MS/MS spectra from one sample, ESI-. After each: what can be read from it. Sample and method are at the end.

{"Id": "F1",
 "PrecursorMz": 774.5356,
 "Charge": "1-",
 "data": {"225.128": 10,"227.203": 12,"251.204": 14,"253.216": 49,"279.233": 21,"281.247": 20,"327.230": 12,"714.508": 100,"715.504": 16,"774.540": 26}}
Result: Ion formula probably C42H78O10P-. The selected precursor is its M+1 isotope peak. tR 713 s. Collision energy 20.

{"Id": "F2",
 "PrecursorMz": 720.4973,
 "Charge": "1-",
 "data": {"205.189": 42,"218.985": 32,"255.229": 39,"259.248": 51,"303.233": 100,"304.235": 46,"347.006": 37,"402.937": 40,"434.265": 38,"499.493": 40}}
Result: Ion formula probably C41H71NO7P-. tR 720 s. Collision energy 40.

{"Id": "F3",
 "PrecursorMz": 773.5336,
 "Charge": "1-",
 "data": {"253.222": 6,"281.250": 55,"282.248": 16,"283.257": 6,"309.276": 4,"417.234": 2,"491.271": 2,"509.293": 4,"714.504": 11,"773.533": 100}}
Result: Composition C42H78O10P-; not identified further. A better scan would help confirm this. tR 716 s. Collision energy 20.

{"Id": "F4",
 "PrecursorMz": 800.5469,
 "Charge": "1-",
 "data": {"224.072": [11, "C14H10NO2-"],"227.198": 8,"251.206": 5,"253.217": [100, "C16H29O2-"],"254.214": 8,"279.232": [71, "C18H31O2-"],"281.244": 24,"282.253": 5,"305.244": 7,"463.004": 9}}
Result: [M+HCOO]- of PC 34:3, C42H78NO8P. A better scan would help confirm this. (p = 0.93). tR 707 s. Collision energy 40.

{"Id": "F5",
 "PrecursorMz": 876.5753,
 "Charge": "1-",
 "data": {"224.066": 5,"255.228": 4,"281.248": [100, "C18H33O2-"],"283.240": 7,"328.236": 4,"483.005": 4,"506.323": 4,"535.303": [4, "C26H48O9P-"],"552.304": 7,"694.958": 4}}
Result: Ion formula probably C49H83NO10P-. (p = 0.85). tR 717 s. Collision energy 40.

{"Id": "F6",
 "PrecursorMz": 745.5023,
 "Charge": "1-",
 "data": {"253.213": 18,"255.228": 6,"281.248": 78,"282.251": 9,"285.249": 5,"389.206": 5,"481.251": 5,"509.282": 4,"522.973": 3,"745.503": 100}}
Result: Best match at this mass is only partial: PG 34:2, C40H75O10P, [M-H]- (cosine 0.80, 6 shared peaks). tR 711 s. Collision energy 20.

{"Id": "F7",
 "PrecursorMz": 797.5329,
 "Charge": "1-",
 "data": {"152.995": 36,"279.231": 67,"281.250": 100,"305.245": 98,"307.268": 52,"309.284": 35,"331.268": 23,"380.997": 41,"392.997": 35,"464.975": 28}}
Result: Composition C44H78O10P-; not identified further. A better scan would help confirm this. tR 713 s. Collision energy 40.

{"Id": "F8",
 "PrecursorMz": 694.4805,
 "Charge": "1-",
 "data": {"196.035": 12,"205.000": 7,"205.196": [8, "C15H25-"],"302.214": 7,"303.233": [100, "C20H31O2-"],"390.238": 11,"408.255": 16,"425.986": 6,"489.006": 7,"694.479": [43, "C39H69NO7P- precursor"]}}
Result: Probably PE O-34:5, C39H70NO7P, as [M-H]-. (p = 0.75). tR 712 s. Collision energy 20.

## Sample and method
MS platform: Agilent 6560 Ion Mobility
Method: negative mode, DDA, reversed phase lipidomics
Run type: pooled QC
Sample: material: Kidney; chromatography: Reversed phase; Thermo Hypersil GOLD aQ (100 x 2.1mm,1.9um)
Project: Hypertonic stress promotes intracellular lipid accumulation via glutamine anaplerosis
